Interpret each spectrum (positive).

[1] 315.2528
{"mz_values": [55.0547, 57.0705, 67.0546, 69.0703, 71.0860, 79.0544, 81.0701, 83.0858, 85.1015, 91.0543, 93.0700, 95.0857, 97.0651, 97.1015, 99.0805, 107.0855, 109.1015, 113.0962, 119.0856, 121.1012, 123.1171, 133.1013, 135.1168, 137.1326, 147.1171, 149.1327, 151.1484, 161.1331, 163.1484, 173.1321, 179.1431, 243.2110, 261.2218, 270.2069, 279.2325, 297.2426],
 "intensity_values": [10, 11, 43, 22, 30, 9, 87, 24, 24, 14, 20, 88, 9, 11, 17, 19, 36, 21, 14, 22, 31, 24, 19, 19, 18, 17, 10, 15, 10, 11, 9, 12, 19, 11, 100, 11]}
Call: C18H35O4+; most likely C18H34O4 as [M+H]+. No structure assigned. Class: Fatty Acyls. It comes off at 10.2 min.
Peaks:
m/z 55.0547 C4H7+
m/z 57.0705 C4H9+
m/z 67.0546 C5H7+
m/z 69.0703 C5H9+
m/z 71.0860 C5H11+
m/z 79.0544 C6H7+
m/z 81.0701 C6H9+
m/z 83.0858 C6H11+
m/z 85.1015 C6H13+
m/z 91.0543 C7H7+
m/z 93.0700 C7H9+
m/z 95.0857 C7H11+
m/z 97.0651 C6H9O+
m/z 97.1015 C7H13+
m/z 99.0805 C6H11O+
m/z 107.0855 C8H11+
m/z 109.1015 C8H13+
m/z 113.0962 C7H13O+
m/z 119.0856 C9H11+
m/z 123.1171 C9H15+
m/z 137.1326 C10H17+
m/z 147.1171 C11H15+
m/z 149.1327 C11H17+
m/z 151.1484 C11H19+
m/z 161.1331 C12H17+
m/z 163.1484 C12H19+
m/z 173.1321 C13H17+
m/z 243.2110 C18H27+
m/z 261.2218 C18H29O+
m/z 279.2325 C18H31O2+
m/z 297.2426 C18H33O3+

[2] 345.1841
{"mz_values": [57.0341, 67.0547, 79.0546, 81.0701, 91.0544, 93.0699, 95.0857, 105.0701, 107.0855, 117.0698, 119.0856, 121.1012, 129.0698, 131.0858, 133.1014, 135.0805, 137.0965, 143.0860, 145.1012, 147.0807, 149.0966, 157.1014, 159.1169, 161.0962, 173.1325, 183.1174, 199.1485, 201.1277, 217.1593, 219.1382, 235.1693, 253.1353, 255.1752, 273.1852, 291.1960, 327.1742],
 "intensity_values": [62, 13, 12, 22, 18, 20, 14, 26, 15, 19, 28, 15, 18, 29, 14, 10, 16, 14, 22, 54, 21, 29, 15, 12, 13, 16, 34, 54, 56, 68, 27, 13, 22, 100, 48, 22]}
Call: Mass differences fit H2O to 327.1742. Tentative formulas, best first: C24H25O2+ (score 0.73, explains 94%). Assuming C24H25O2+: peaks explained: 327.1742 C24H23O+, 219.1382 C14H19O2+, 201.1277 C14H17O+, 199.1485 C15H19+, 183.1174 C14H15+, 173.1325 C13H17+, 161.0962 C11H13O+, 159.1169 C12H15+, 157.1014 C12H13+, 149.0966 C10H13O+, 147.0807 C10H11O+, 145.1012 C11H13+, 143.0860 C11H11+, 137.0965 C9H13O+, 135.0805 C9H11O+, 131.0858 C10H11+, 129.0698 C10H9+, 119.0856 C9H11+, 117.0698 C9H9+, 107.0855 C8H11+, 105.0701 C8H9+, 95.0857 C7H11+, 93.0699 C7H9+, 91.0544 C7H7+, 81.0701 C6H9+, 79.0546 C6H7+, 67.0547 C5H7+, 57.0341 C3H5O+. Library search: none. It comes off at 10.2 min.

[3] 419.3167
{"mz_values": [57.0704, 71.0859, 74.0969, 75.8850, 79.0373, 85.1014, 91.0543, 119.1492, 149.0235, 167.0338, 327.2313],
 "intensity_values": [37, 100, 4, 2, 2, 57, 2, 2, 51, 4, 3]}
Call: Tentative formulas, best first: C26H43O4+ (score 0.76, explains 81%). Top candidate: [M+H]+ of C26H42O4. Assuming C26H43O4+: fragments: 149.0235 C8H5O3+, 85.1014 C6H13+, 71.0859 C5H11+, 57.0704 C4H9+. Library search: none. It comes off at 10.2 min.

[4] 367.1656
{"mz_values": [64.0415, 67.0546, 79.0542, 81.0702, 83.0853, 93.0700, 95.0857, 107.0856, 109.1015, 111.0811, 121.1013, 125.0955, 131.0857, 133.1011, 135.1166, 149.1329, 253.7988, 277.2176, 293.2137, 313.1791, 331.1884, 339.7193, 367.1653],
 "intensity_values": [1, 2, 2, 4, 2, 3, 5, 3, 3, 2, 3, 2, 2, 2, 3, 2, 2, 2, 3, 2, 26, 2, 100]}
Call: C18H29ClNaO4+; most likely C18H29ClO4 as [M+Na]+. No structure assigned. This scan alone may not settle the call. It comes off at 10.2 min.
Peaks:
m/z 67.0546 C5H7+
m/z 79.0542 C6H7+
m/z 81.0702 C6H9+
m/z 83.0853 C6H11+
m/z 93.0700 C7H9+
m/z 95.0857 C7H11+
m/z 107.0856 C8H11+
m/z 109.1015 C8H13+
m/z 111.0811 C7H11O+
m/z 125.0955 C8H13O+
m/z 131.0857 C10H11+
m/z 149.1329 C11H17+
m/z 331.1884 C18H28NaO4+
m/z 367.1653 precursor

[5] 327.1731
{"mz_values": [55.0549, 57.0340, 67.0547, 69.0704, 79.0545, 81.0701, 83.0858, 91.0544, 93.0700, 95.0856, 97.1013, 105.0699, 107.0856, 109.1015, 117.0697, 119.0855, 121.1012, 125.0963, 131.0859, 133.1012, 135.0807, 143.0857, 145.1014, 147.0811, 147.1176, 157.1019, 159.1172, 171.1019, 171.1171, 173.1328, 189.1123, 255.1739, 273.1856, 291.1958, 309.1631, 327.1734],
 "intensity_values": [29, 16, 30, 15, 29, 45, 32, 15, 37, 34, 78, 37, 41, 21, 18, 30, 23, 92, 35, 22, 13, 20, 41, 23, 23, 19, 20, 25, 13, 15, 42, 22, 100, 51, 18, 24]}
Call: Tentative composition C18H28ClO3+. It comes off at 10.3 min.
Peaks:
m/z 55.0549 C4H7+
m/z 57.0340 C3H5O+
m/z 67.0547 C5H7+
m/z 69.0704 C5H9+
m/z 79.0545 C6H7+
m/z 81.0701 C6H9+
m/z 83.0858 C6H11+
m/z 91.0544 C7H7+
m/z 93.0700 C7H9+
m/z 95.0856 C7H11+
m/z 97.1013 C7H13+
m/z 105.0699 C8H9+
m/z 107.0856 C8H11+
m/z 109.1015 C8H13+
m/z 117.0697 C9H9+
m/z 119.0855 C9H11+
m/z 125.0963 C8H13O+
m/z 131.0859 C10H11+
m/z 135.0807 C9H11O+
m/z 143.0857 C11H11+
m/z 145.1014 C11H13+
m/z 147.0811 C10H11O+
m/z 147.1176 C11H15+
m/z 157.1019 C12H13+
m/z 159.1172 C12H15+
m/z 171.1019 C9H15O3+
m/z 171.1171 C13H15+
m/z 173.1328 C13H17+
m/z 255.1739 C18H23O+
m/z 273.1856 C18H25O2+
m/z 291.1958 C18H27O3+
m/z 309.1631 C18H26ClO2+
m/z 327.1734 precursor

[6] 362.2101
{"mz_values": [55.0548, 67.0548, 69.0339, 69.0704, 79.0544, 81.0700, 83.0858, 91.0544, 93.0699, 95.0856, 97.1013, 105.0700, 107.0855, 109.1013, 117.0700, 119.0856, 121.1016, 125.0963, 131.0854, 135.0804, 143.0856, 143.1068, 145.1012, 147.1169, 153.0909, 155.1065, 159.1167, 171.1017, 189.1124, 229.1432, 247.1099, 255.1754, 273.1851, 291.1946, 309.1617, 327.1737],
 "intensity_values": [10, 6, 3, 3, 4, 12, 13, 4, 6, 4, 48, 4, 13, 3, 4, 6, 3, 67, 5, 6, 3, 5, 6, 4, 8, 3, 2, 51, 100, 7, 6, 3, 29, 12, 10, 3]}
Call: Tentative composition C18H33ClNO4+. Another ion of the same compound would help confirm this. It comes off at 10.3 min.
Peaks:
m/z 55.0548 C4H7+
m/z 67.0548 C5H7+
m/z 79.0544 C6H7+
m/z 81.0700 C6H9+
m/z 83.0858 C6H11+
m/z 93.0699 C7H9+
m/z 97.1013 C7H13+
m/z 105.0700 C8H9+
m/z 107.0855 C8H11+
m/z 119.0856 C9H11+
m/z 125.0963 C8H13O+
m/z 131.0854 C10H11+
m/z 135.0804 C9H11O+
m/z 143.1068 C8H15O2+
m/z 145.1012 C11H13+
m/z 153.0909 C9H13O2+
m/z 171.1017 C9H15O3+
m/z 189.1124 C9H17O4+
m/z 229.1432 C12H21O4+
m/z 247.1099 C12H20ClO3+
m/z 309.1617 C18H26ClO2+

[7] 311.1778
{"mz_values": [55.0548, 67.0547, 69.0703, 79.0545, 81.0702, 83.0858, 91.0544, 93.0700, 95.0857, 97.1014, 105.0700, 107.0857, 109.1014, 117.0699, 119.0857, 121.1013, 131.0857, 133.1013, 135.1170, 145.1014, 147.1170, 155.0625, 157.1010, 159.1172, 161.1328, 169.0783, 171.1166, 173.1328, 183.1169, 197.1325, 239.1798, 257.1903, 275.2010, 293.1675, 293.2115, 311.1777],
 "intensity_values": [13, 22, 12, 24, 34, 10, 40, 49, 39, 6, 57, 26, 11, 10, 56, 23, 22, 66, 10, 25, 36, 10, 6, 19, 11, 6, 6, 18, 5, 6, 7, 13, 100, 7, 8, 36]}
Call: Tentative composition C18H28ClO2+. It comes off at 10.3 min.
Peaks:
m/z 55.0548 C4H7+
m/z 67.0547 C5H7+
m/z 69.0703 C5H9+
m/z 79.0545 C6H7+
m/z 81.0702 C6H9+
m/z 83.0858 C6H11+
m/z 91.0544 C7H7+
m/z 93.0700 C7H9+
m/z 95.0857 C7H11+
m/z 97.1014 C7H13+
m/z 105.0700 C8H9+
m/z 107.0857 C8H11+
m/z 109.1014 C8H13+
m/z 117.0699 C9H9+
m/z 119.0857 C9H11+
m/z 131.0857 C10H11+
m/z 145.1014 C11H13+
m/z 147.1170 C11H15+
m/z 155.0625 C9H12Cl+
m/z 157.1010 C12H13+
m/z 159.1172 C12H15+
m/z 161.1328 C12H17+
m/z 169.0783 C10H14Cl+
m/z 171.1166 C13H15+
m/z 173.1328 C13H17+
m/z 197.1325 C15H17+
m/z 239.1798 C18H23+
m/z 257.1903 C18H25O+
m/z 275.2010 C18H27O2+
m/z 293.1675 C18H26ClO+
m/z 311.1777 precursor

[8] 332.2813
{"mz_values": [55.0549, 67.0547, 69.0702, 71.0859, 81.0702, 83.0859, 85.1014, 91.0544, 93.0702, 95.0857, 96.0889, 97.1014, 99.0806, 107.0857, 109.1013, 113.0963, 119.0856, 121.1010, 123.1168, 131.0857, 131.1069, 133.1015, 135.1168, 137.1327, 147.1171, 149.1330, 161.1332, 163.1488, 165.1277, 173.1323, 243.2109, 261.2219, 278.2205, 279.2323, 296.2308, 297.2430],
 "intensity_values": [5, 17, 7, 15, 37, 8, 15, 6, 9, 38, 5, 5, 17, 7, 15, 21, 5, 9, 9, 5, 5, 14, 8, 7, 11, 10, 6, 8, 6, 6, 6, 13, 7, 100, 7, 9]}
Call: C18H38NO4+; most likely C18H34O4 as [M+NH4]+. No structure assigned. It comes off at 10.4 min.
Peaks:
m/z 55.0549 C4H7+
m/z 67.0547 C5H7+
m/z 69.0702 C5H9+
m/z 71.0859 C5H11+
m/z 81.0702 C6H9+
m/z 83.0859 C6H11+
m/z 85.1014 C6H13+
m/z 91.0544 C7H7+
m/z 93.0702 C7H9+
m/z 95.0857 C7H11+
m/z 97.1014 C7H13+
m/z 99.0806 C6H11O+
m/z 107.0857 C8H11+
m/z 109.1013 C8H13+
m/z 113.0963 C7H13O+
m/z 119.0856 C9H11+
m/z 123.1168 C9H15+
m/z 131.0857 C10H11+
m/z 131.1069 C7H15O2+
m/z 137.1327 C10H17+
m/z 147.1171 C11H15+
m/z 149.1330 C11H17+
m/z 161.1332 C12H17+
m/z 163.1488 C12H19+
m/z 165.1277 C11H17O+
m/z 173.1323 C13H17+
m/z 243.2109 C18H27+
m/z 261.2219 C18H29O+
m/z 279.2323 C18H31O2+
m/z 297.2430 C18H33O3+

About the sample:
Instrument: Q Exactive
Study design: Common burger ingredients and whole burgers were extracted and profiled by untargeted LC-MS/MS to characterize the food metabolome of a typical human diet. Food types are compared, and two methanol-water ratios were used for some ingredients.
Run details: method: reverse phase C18, positive ESI, Q Exactive; extract: methanol-water 1:1; material: Pickles
Project: Burger ingredients common human diet
